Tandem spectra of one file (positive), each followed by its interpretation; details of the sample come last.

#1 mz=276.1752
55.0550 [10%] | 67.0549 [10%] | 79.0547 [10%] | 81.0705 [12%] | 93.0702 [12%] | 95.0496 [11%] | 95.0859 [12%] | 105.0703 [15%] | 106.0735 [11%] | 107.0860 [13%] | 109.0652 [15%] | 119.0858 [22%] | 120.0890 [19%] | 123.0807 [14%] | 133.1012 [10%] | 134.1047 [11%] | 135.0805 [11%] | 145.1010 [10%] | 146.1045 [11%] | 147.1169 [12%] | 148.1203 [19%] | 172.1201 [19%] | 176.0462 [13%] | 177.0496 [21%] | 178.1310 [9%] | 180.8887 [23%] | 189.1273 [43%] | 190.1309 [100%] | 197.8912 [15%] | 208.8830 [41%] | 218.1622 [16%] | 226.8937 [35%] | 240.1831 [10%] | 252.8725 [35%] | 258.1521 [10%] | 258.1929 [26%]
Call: Ion formula probably C20H22N+. A better scan would help confirm this. Much of the strong signal is not assigned to this ion. Observed at 4.2 min.

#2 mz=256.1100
55.0551 [62%] = C4H7+ | 57.0706 [37%] = C4H9+ | 67.0550 [60%] = C5H7+ | 69.0341 [53%] = C4H5O+ | 69.0705 [51%] = C5H9+ | 71.0497 [38%] = C4H7O+ | 71.0860 [46%] = C5H11+ | 79.0547 [62%] = C6H7+ | 81.0703 [72%] = C6H9+ | 83.0495 [31%] = C5H7O+ | 84.0448 [34%] = C4H6NO+ | 84.0811 [60%] = C5H10N+ | 85.0285 [32%] = C4H5O2+ | 86.0606 [61%] = C4H8NO+ | 87.0444 [59%] = C4H7O2+ | 93.0703 [32%] = C7H9+ | 95.0497 [39%] = C6H7O+ | 95.0859 [99%] = C7H11+ | 97.0653 [32%] = C6H9O+ | 98.0604 [46%] = C5H8NO+ | 107.0859 [44%] = C8H11+ | 108.0893 [35%] | 109.1014 [55%] = C8H13+ | 112.0759 [88%] = C6H10NO+ | 112.0835 [46%] | 119.0862 [35%] = C9H11+ | 137.0966 [40%] = C9H13O+ | 140.0701 [41%] = C7H10NO2+ | 155.1069 [72%] = C9H15O2+ | 158.0811 [34%] | 182.1537 [45%] | 185.0584 [34%] | 210.1484 [100%] | 213.0548 [61%] = C10H12ClNO2+• | 238.1463 [81%] | 241.0491 [85%]
Call: Ion formula probably C13H19ClNO2+. The call may need more than this one scan. Confidence 0.60. Observed at 4.2 min.
Possible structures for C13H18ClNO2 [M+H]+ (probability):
  Radafaxine, CC1NC(C)(C)COC1(O)c1cccc(Cl)c1 (0.20)
  hydroxybupropion, CC(NC(C)(C)CO)C(=O)c1cccc(Cl)c1 (0.03)
  2-(4-chlorophenyl)-3,5,5-trimethylmorpholin-2-ol, CC1NC(C)(C)COC1(O)c1ccc(Cl)cc1 (0.03)
  other (0.74)

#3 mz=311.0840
67.0549 [16%] = C5H7+ | 69.0341 [30%] = C4H5O+ | 71.0497 [47%] = C4H7O+ | 79.0548 [14%] = C6H7+ | 81.0704 [24%] = C6H9+ | 85.0653 [27%] = C5H9O+ | 93.0703 [43%] = C7H9+ | 95.0859 [32%] = C7H11+ | 97.0652 [14%] = C6H9O+ | 99.0444 [26%] = C5H7O2+ | 99.0808 [33%] = C6H11O+ | 105.0702 [47%] = C8H9+ | 107.0858 [94%] = C8H11+ | 109.0650 [15%] = C7H9O+ | 109.1014 [42%] = C8H13+ | 119.0857 [29%] = C9H11+ | 121.1014 [17%] = C9H13+ | 123.0806 [54%] = C8H11O+ | 125.0962 [56%] = C8H13O+ | 127.0755 [18%] = C7H11O2+ | 127.1118 [59%] | 133.1013 [24%] = C10H13+ | 135.1168 [22%] = C10H15+ | 137.0963 [17%] = C9H13O+ | 147.1168 [25%] | 149.0961 [29%] = C10H13O+ | 151.1118 [23%] = C10H15O+ | 155.1066 [42%] = C9H15O2+ | 165.1273 [24%] = C9H15N3+• | 175.1481 [43%] | 189.1275 [33%] = C11H15N3+• | 193.1587 [92%] | 211.1692 [100%] | 257.1897 [16%] | 275.2001 [48%] | 293.2106 [51%]
Call: Ion formula probably C12H15N4O4S+. A better scan would help confirm this. Confidence 0.80. Observed at 4.2 min.

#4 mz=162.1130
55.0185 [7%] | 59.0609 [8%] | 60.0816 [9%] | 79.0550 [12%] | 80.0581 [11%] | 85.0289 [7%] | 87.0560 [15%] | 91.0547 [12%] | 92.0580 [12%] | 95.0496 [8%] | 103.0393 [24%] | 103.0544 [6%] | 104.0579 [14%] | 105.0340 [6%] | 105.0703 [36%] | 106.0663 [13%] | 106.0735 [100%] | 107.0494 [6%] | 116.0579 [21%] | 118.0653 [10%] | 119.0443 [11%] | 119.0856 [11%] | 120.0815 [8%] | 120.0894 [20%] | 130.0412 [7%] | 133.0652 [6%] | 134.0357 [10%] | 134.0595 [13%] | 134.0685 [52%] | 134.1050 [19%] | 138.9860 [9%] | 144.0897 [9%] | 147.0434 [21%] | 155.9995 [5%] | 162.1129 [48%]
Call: Ion formula probably C7H16NO3+. A better scan would help confirm this. Much of the strong signal is not assigned to this ion. Observed at 4.2 min.

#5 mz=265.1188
67.0548 [32%] = C5H7+ | 71.0498 [28%] = C4H7O+ | 79.0547 [35%] = C6H7+ | 81.0704 [42%] = C6H9+ | 85.0653 [35%] = C5H9O+ | 91.0546 [29%] = C7H7+ | 93.0703 [63%] = C7H9+ | 95.0495 [49%] = C6H7O+ | 95.0859 [37%] = C7H11+ | 99.0444 [75%] = C5H7O2+ | 105.0702 [45%] = C8H9+ | 107.0859 [35%] = C8H11+ | 109.0651 [57%] = C7H9O+ | 117.0701 [49%] = C9H9+ | 119.0858 [45%] = C9H11+ | 121.0650 [37%] = C8H9O+ | 121.1013 [37%] = C9H13+ | 123.0806 [34%] = C8H11O+ | 131.0856 [36%] = C10H11+ | 133.1013 [30%] = C10H13+ | 135.0807 [36%] = C9H11O+ | 145.0647 [89%] = C10H9O+ | 145.1013 [32%] = C11H13+ | 147.0804 [38%] = C10H11O+ | 149.0958 [27%] = C10H13O+ | 159.0803 [26%] = C11H11O+ | 159.1167 [33%] = C12H15+ | 161.0960 [42%] = C11H13O+ | 173.0597 [100%] = C11H9O2+ (loss of C2H8N2O2) | 190.0625 [38%] = C11H10O3+• | 205.0858 [99%] = C12H13O3+ (loss of CH4N2O) | 205.1218 [39%] | 207.1015 [52%] = C12H15O3+ (loss of CH2N2O) | 217.0859 [56%] | 247.1322 [65%] | 247.1695 [28%]
Call: Ion formula probably C13H17N2O4+. Confidence 0.60. Observed at 4.2 min.

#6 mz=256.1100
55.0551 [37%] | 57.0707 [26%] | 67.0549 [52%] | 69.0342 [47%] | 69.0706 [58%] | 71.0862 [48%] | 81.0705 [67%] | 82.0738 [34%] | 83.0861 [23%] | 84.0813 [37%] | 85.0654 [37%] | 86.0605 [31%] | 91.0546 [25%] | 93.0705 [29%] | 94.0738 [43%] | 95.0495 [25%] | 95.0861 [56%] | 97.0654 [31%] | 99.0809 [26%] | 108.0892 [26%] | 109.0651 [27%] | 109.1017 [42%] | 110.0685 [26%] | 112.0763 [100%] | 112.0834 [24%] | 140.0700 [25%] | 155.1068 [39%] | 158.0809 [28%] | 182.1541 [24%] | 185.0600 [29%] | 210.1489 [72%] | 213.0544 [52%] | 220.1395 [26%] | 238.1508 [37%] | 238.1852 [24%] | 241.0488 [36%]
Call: Small ions: 112.0763 C6H10NO+, 109.1017 C8H13+, 97.0654 C6H9O+, 95.0861 C7H11+, 93.0705 C7H9+, 91.0546 C7H7+, 86.0605 C4H8NO+, 85.0654 C5H9O+, 84.0813 C5H10N+, 83.0861 C6H11+, 81.0705 C6H9+, 71.0862 C5H11+, 69.0706 C5H9+, 69.0342 C4H5O+, 67.0549 C5H7+, 57.0707 C4H9+, 55.0551 C4H7+. Often a marker: 91.0546 (benzyl or tropylium), 84.0813 (lysine or pipecolate immonium); isomers are possible. Formula: undetermined. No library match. Observed at 4.2 min.

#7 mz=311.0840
67.0549 [17%] = C5H7+ | 69.0341 [29%] = C4H5O+ | 71.0497 [48%] = C4H7O+ | 81.0704 [28%] = C6H9+ | 85.0653 [31%] = C5H9O+ | 93.0704 [34%] = C7H9+ | 95.0859 [33%] = C7H11+ | 97.0652 [16%] = C6H9O+ | 99.0445 [26%] = C5H7O2+ | 99.0808 [30%] = C6H11O+ | 105.0702 [45%] = C8H9+ | 107.0858 [94%] = C8H11+ | 109.0651 [13%] = C7H9O+ | 109.1015 [40%] = C8H13+ | 119.0857 [28%] = C9H11+ | 121.1014 [17%] = C9H13+ | 123.0806 [54%] = C8H11O+ | 125.0962 [60%] = C8H13O+ | 127.0756 [18%] = C7H11O2+ | 127.1119 [58%] | 133.1012 [26%] = C10H13+ | 135.1169 [24%] = C10H15+ | 137.0962 [13%] = C9H13O+ | 147.1168 [23%] | 149.0961 [27%] = C10H13O+ | 151.1118 [21%] = C10H15O+ | 155.1066 [48%] = C9H15O2+ | 165.1274 [21%] = C9H15N3+• | 169.1222 [13%] | 175.1481 [39%] | 189.1275 [37%] = C11H15N3+• | 193.1588 [95%] | 211.1693 [100%] | 257.1898 [18%] | 275.2002 [45%] | 293.2105 [51%]
Call: Ion formula probably C12H15N4O4S+. A better scan would help confirm this. Confidence 0.74. Observed at 4.2 min.

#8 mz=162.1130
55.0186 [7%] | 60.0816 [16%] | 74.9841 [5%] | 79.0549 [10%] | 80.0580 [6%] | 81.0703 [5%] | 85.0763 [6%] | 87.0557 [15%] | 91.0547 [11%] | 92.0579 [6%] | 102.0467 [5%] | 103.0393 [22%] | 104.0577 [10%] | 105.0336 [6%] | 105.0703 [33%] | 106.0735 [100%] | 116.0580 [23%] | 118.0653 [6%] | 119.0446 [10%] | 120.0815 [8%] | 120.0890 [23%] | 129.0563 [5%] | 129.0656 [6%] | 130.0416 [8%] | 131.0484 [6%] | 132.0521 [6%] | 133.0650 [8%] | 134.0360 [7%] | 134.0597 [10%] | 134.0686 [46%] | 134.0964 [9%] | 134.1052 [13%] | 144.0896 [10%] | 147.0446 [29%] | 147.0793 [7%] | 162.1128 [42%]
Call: Ion formula probably C7H16NO3+. A better scan would help confirm this. Much of the strong signal is not assigned to this ion. Observed at 4.2 min.

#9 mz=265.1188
67.0549 [28%] = C5H7+ | 71.0497 [38%] = C4H7O+ | 79.0548 [33%] = C6H7+ | 81.0704 [49%] = C6H9+ | 85.0654 [29%] = C5H9O+ | 91.0547 [37%] = C7H7+ | 93.0702 [61%] = C7H9+ | 95.0495 [55%] = C6H7O+ | 95.0858 [45%] = C7H11+ | 99.0444 [74%] = C5H7O2+ | 105.0702 [59%] = C8H9+ | 107.0858 [40%] = C8H11+ | 109.0650 [56%] = C7H9O+ | 117.0701 [57%] = C9H9+ | 119.0857 [55%] = C9H11+ | 121.0649 [36%] = C8H9O+ | 121.1013 [33%] = C9H13+ | 123.0806 [34%] = C8H11O+ | 131.0858 [38%] = C10H11+ | 135.0806 [36%] = C9H11O+ | 145.0648 [94%] = C10H9O+ | 145.1012 [39%] = C11H13+ | 147.0803 [41%] = C10H11O+ | 149.0959 [31%] = C10H13O+ | 159.0804 [31%] = C11H11O+ | 159.1166 [41%] = C12H15+ | 161.0959 [47%] = C11H13O+ | 173.0596 [100%] = C11H9O2+ (loss of C2H8N2O2) | 187.1119 [33%] | 190.0624 [47%] = C11H10O3+• | 205.0858 [100%] = C12H13O3+ (loss of CH4N2O) | 205.1219 [46%] | 207.1015 [52%] = C12H15O3+ (loss of CH2N2O) | 217.0858 [58%] | 247.1327 [70%] | 247.1690 [37%]
Call: Ion formula probably C13H17N2O4+. Confidence 0.60. Observed at 4.2 min.

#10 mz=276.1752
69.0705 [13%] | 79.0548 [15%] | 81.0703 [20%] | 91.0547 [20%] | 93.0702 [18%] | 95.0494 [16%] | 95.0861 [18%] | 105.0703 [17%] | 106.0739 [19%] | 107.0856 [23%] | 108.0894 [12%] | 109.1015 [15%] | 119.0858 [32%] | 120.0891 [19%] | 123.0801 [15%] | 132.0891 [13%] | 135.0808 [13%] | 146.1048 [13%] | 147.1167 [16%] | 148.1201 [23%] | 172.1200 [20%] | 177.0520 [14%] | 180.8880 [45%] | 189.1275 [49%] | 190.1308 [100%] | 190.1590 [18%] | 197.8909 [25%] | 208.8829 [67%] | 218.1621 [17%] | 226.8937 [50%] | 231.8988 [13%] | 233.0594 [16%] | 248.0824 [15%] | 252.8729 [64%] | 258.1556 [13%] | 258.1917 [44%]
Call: Ion formula probably C20H22N+. A better scan would help confirm this. Much of the strong signal is not assigned to this ion. Observed at 4.2 min.

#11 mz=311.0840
67.0549 [17%] = C5H7+ | 69.0341 [38%] = C4H5O+ | 71.0498 [51%] = C4H7O+ | 81.0704 [32%] = C6H9+ | 85.0653 [30%] = C5H9O+ | 93.0703 [38%] = C7H9+ | 95.0860 [39%] = C7H11+ | 97.0652 [18%] = C6H9O+ | 99.0444 [29%] = C5H7O2+ | 99.0809 [34%] = C6H11O+ | 105.0702 [52%] = C8H9+ | 107.0858 [100%] = C8H11+ | 109.0651 [15%] = C7H9O+ | 109.1015 [46%] = C8H13+ | 119.0857 [33%] = C9H11+ | 121.1014 [19%] = C9H13+ | 123.0807 [57%] = C8H11O+ | 125.0962 [85%] = C8H13O+ | 127.0756 [19%] = C7H11O2+ | 127.1119 [66%] | 133.1013 [26%] = C10H13+ | 135.1168 [22%] = C10H15+ | 137.0962 [18%] = C9H13O+ | 147.1169 [25%] | 149.0962 [32%] = C10H13O+ | 151.1118 [23%] = C10H15O+ | 155.1066 [41%] = C9H15O2+ | 165.1274 [25%] = C9H15N3+• | 169.1224 [19%] | 175.1482 [39%] | 189.1274 [40%] = C11H15N3+• | 193.1588 [94%] | 211.1692 [100%] | 257.1896 [18%] | 275.2002 [48%] | 293.2102 [53%]
Call: Ion formula probably C12H15N4O4S+. A better scan would help confirm this. Confidence 0.66. Observed at 4.2 min.

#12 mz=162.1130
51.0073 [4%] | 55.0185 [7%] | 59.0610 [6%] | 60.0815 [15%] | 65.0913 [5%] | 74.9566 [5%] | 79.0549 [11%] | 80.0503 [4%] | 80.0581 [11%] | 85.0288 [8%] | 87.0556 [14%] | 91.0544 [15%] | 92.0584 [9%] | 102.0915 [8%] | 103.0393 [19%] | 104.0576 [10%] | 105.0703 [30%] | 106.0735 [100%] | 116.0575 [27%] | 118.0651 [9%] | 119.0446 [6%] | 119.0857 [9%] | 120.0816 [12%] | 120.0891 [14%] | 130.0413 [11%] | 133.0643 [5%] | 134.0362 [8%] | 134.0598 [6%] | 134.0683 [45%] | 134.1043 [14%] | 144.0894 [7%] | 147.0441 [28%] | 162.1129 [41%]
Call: Ion formula probably C7H16NO3+. A better scan would help confirm this. Much of the strong signal is not assigned to this ion. Observed at 4.2 min.

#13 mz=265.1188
67.0549 [29%] = C5H7+ | 71.0498 [27%] = C4H7O+ | 79.0547 [25%] = C6H7+ | 81.0705 [33%] = C6H9+ | 85.0652 [25%] = C5H9O+ | 91.0546 [30%] = C7H7+ | 93.0703 [55%] = C7H9+ | 95.0496 [45%] = C6H7O+ | 95.0859 [35%] = C7H11+ | 99.0444 [57%] = C5H7O2+ | 105.0702 [43%] = C8H9+ | 107.0859 [37%] = C8H11+ | 109.0650 [38%] = C7H9O+ | 111.0444 [23%] = C6H7O2+ | 115.0544 [24%] = C9H7+ | 117.0701 [58%] = C9H9+ | 119.0858 [41%] = C9H11+ | 121.0649 [25%] = C8H9O+ | 121.1014 [27%] = C9H13+ | 123.0804 [30%] = C8H11O+ | 131.0857 [31%] = C10H11+ | 135.0806 [31%] = C9H11O+ | 145.0648 [97%] = C10H9O+ | 145.1012 [32%] = C11H13+ | 147.0806 [30%] = C10H11O+ | 159.0806 [23%] = C11H11O+ | 159.1169 [30%] = C12H15+ | 161.0959 [33%] = C11H13O+ | 173.0598 [100%] = C11H9O2+ (loss of C2H8N2O2) | 187.1117 [26%] | 190.0624 [48%] = C11H10O3+• | 205.0859 [98%] = C12H13O3+ (loss of CH4N2O) | 205.1219 [34%] | 207.1016 [44%] = C12H15O3+ (loss of CH2N2O) | 217.0860 [57%] | 247.1326 [58%]
Call: Ion formula probably C13H17N2O4+. Confidence 0.60. Observed at 4.2 min.

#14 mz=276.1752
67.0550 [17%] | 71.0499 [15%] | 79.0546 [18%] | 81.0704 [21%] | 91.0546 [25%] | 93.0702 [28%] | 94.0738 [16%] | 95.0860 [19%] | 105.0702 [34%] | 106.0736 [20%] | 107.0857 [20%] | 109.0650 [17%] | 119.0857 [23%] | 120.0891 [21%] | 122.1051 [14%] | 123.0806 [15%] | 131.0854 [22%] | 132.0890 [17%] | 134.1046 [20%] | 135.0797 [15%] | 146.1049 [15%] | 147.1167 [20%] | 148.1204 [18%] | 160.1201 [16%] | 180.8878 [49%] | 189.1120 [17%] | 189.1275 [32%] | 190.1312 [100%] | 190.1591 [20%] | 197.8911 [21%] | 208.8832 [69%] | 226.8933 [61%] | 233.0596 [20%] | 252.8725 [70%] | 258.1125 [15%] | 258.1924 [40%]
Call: Ion formula probably C20H22N+. A better scan would help confirm this. Observed at 4.2 min.

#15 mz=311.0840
67.0548 [12%] = C5H7+ | 69.0341 [39%] = C4H5O+ | 71.0497 [29%] = C4H7O+ | 81.0704 [21%] = C6H9+ | 85.0289 [11%] = C4H5O2+ | 85.0653 [19%] = C5H9O+ | 93.0703 [25%] = C7H9+ | 95.0859 [24%] = C7H11+ | 99.0444 [21%] = C5H7O2+ | 99.0808 [21%] = C6H11O+ | 105.0702 [28%] = C8H9+ | 107.0858 [59%] = C8H11+ | 109.0650 [13%] = C7H9O+ | 109.1014 [30%] = C8H13+ | 119.0857 [21%] = C9H11+ | 121.1013 [14%] = C9H13+ | 123.0806 [36%] = C8H11O+ | 125.0962 [100%] = C8H13O+ | 127.0754 [12%] = C7H11O2+ | 127.1118 [42%] | 133.1013 [18%] = C10H13+ | 135.1169 [13%] = C10H15+ | 147.1169 [16%] | 149.0961 [21%] = C10H13O+ | 151.1118 [16%] = C10H15O+ | 155.1066 [32%] = C9H15O2+ | 165.1273 [19%] = C9H15N3+• | 167.0702 [20%] = C9H11O3+ | 169.1223 [19%] | 175.1481 [23%] | 189.1275 [25%] = C11H15N3+• | 193.1587 [51%] | 211.1691 [53%] | 257.1898 [13%] | 275.2001 [34%] | 293.2103 [42%]
Call: Tentatively Sulfadimethoxine, COc1cc(NS(=O)(=O)c2ccc(N)cc2)nc(OC)n1 or a related isomer (C12H14N4O4S, [M+H]+). A better scan would help confirm this. Confidence 0.57. Observed at 4.2 min.
Possible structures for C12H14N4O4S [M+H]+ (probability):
  Sulfadimethoxine, COc1cc(NS(=O)(=O)c2ccc(N)cc2)nc(OC)n1 (0.23)
  Sulfadoxine, COc1ncnc(NS(=O)(=O)c2ccc(N)cc2)c1OC (0.05)
  sulphamoprine, COc1cc(OC)nc(NS(=O)(=O)c2ccc(N)cc2)n1 (0.04)
  other (0.68)

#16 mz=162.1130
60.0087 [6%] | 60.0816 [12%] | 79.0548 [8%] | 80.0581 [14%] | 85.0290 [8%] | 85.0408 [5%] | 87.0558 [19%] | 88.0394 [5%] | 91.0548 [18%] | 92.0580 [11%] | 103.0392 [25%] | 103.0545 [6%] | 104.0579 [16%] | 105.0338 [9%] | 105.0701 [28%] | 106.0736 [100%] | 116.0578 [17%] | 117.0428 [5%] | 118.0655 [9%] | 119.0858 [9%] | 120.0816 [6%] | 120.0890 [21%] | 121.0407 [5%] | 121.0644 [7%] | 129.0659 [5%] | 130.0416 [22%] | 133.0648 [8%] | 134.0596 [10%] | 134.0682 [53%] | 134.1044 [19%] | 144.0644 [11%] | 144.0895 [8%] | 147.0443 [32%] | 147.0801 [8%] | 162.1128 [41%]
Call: Ion formula probably C7H16NO3+. A better scan would help confirm this. Much of the strong signal is not assigned to this ion. Observed at 4.2 min.

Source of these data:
Source given for the study: chemicals
MS platform: Q Exactive Plus
Sample: material: hydroxybupropion; dose: 0.000005 uM; setting: Metal surface; time: 45 min
Title: Swabbing Project Massive Documents data
Tags: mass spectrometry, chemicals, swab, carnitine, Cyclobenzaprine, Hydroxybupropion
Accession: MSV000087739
